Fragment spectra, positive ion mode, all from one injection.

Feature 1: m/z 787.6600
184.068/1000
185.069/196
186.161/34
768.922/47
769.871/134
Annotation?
Tentative composition C45H90N2O6P+. The selected precursor is its M+2 isotope peak. It comes off at 22.0 min.

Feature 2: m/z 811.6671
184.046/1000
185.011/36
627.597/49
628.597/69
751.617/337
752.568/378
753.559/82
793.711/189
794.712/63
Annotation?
The ion is C47H92N2O6P+. This scan alone may not settle the call. Much of the strong signal is not assigned to this ion. It comes off at 22.1 min.

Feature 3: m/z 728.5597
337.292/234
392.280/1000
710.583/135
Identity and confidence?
The ion is C41H79NO7P+. Likely class: Glycerophospholipids. This scan alone may not settle the call. Estimated probability 0.95. It comes off at 22.1 min.
Peak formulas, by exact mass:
- 392.280 C23H38NO4+

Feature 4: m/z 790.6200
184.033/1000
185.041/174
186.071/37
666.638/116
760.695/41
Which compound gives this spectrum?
Tentative composition C47H84NO8+. This scan alone may not settle the call. Much of the strong signal is not assigned to this ion. It comes off at 22.2 min.

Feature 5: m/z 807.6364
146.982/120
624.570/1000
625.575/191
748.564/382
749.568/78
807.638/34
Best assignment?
Tentatively the lipid SM 40:2;O2 (C45H89N2O6P, [M+Na]+). Estimated probability 0.50. It comes off at 22.3 min.
Peak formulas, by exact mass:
- 146.982 C2H5NaO4P+
- 748.564 C42H80NNaO6P+
- 807.638 precursor

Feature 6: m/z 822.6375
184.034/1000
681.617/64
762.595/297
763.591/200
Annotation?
Tentative composition C48H89NO7P+. This scan alone may not settle the call. Much of the strong signal is not assigned to this ion. It comes off at 22.3 min.

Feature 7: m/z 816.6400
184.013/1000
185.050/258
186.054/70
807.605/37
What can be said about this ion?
Tentative composition C46H89NO8P+. The selected precursor is its M+2 isotope peak. Estimated probability 0.55. It comes off at 22.3 min.

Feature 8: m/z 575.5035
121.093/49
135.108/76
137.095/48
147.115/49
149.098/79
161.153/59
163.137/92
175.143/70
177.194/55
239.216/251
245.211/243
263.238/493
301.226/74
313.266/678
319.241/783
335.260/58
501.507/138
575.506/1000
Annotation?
The ion is C37H67O4+. This scan alone may not settle the call. It comes off at 22.4 min.

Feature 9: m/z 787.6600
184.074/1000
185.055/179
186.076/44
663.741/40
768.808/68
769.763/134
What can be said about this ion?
Tentatively the lipid SM 40:2;O2 (C45H89N2O6P, [M+H]+). The selected precursor is its M+2 isotope peak. Estimated probability 0.60. It comes off at 22.4 min.

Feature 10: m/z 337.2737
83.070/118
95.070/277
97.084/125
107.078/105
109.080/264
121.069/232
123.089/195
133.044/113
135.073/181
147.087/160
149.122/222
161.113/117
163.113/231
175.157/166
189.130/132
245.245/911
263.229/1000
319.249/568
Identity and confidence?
The ion is C21H37O3+. This scan alone may not settle the call. Much of the strong signal is not assigned to this ion. It comes off at 22.4 min.

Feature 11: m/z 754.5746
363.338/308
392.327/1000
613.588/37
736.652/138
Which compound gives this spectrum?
Tentative composition C43H81NO7P+. It comes off at 22.4 min.

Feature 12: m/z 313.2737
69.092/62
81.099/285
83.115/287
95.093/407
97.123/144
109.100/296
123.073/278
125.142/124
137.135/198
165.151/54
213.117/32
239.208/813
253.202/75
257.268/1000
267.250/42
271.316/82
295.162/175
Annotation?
The ion is C19H37O3+. This scan alone may not settle the call. Much of the strong signal is not assigned to this ion. It comes off at 22.4 min.

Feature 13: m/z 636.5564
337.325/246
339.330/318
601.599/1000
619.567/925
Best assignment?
Reads as inorganic or metal-containing ion. Estimated probability 0.80. It comes off at 22.5 min.

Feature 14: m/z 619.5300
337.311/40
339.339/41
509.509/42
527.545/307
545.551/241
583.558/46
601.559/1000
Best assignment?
Reads as inorganic or metal-containing ion. Estimated probability 0.80. It comes off at 22.5 min.

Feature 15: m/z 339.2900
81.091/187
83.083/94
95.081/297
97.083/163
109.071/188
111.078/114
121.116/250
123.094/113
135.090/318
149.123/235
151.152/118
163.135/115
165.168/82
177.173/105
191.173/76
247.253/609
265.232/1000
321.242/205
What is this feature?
Tentative composition C21H39O3+. This scan alone may not settle the call. Much of the strong signal is not assigned to this ion. It comes off at 22.5 min.

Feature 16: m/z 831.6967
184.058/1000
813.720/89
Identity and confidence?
Tentative composition C47H96N2O7P+. This scan alone may not settle the call. It comes off at 22.5 min.

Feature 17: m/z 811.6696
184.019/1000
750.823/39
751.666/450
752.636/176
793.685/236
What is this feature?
Likely the lipid SM 42:3;O2 (C47H91N2O6P, [M+H]+). This scan alone may not settle the call. Estimated probability 0.80. It comes off at 22.5 min.
Peak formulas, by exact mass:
- 752.636 C45H87NO5P+

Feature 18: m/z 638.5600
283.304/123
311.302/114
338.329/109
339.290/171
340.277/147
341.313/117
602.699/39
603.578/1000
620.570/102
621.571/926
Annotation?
Reads as inorganic or metal-containing ion. This scan alone may not settle the call. Estimated probability 0.78. It comes off at 22.6 min.

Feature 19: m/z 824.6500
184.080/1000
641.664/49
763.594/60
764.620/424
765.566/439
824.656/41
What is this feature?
Tentative composition C48H91NO7P+. This scan alone may not settle the call. Much of the strong signal is not assigned to this ion. It comes off at 22.6 min.

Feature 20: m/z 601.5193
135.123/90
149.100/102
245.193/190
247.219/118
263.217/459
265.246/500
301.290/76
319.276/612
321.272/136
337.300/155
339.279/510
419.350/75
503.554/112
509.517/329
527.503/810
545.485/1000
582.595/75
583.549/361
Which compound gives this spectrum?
Tentative composition C39H69O4+. This scan alone may not settle the call. Much of the strong signal is not assigned to this ion. It comes off at 22.6 min.

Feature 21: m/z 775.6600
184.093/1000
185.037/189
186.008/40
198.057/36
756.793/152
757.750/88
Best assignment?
Tentative composition C44H90N2O6P+. The selected precursor is its M+2 isotope peak. It comes off at 22.7 min.

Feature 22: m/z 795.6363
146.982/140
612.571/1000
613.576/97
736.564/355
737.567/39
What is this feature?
Ion C44H89N2NaO6P+, likely [M+Na]+ of C44H89N2O6P; structure open. Estimated probability 0.78. It comes off at 22.7 min.
Peak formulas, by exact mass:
- 146.982 C2H5NaO4P+
- 736.564 C41H80NNaO6P+

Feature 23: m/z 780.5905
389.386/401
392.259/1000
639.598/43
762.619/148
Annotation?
Tentative composition C45H83NO7P+. Likely class: Glycerophospholipids. Estimated probability 0.85. It comes off at 22.8 min.
Peak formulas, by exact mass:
- 392.259 C26H34NO2+

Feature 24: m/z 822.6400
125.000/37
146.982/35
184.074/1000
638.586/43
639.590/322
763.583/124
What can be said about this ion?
Tentatively the lipid PC O-40:5 (C48H88NO7P, [M+H]+). Estimated probability 0.56. It comes off at 22.8 min.
Peak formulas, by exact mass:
- 184.074 C5H15NO4P+
- 638.586 C43H76NO2+
- 639.590 C47H75+

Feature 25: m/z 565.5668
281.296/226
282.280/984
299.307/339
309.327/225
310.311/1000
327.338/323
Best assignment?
Likely N-[2-(hexadecanoylamino)ethyl]octadecanamide, CCCCCCCCCCCCCCCCCC(=O)NCCNC(=O)CCCCCCCCCCCCCCC or a close isomer (C36H72N2O2, [M+H]+). Likely class: Fatty Acyls. Estimated probability 0.73. It comes off at 22.8 min.
Peak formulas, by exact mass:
- 281.296 C18H37N2+
- 282.280 C18H36NO+
- 299.307 C18H39N2O+
- 309.327 C20H41N2+
- 310.311 C20H40NO+
- 327.338 C20H43N2O+
Candidates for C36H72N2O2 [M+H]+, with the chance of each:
- N-[2-(hexadecanoylamino)ethyl]octadecanamide, CCCCCCCCCCCCCCCCCC(=O)NCCNC(=O)CCCCCCCCCCCCCCC, p=73%
- none of these, p=27%

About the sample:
Sample origin: Homo sapiens
MS platform: LTQ Velos ETD
Preparation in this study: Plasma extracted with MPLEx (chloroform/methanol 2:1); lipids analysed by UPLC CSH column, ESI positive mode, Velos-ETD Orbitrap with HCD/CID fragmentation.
Method: LC-MS/MS lipidomics, positive mode
Material: blood plasma
Project: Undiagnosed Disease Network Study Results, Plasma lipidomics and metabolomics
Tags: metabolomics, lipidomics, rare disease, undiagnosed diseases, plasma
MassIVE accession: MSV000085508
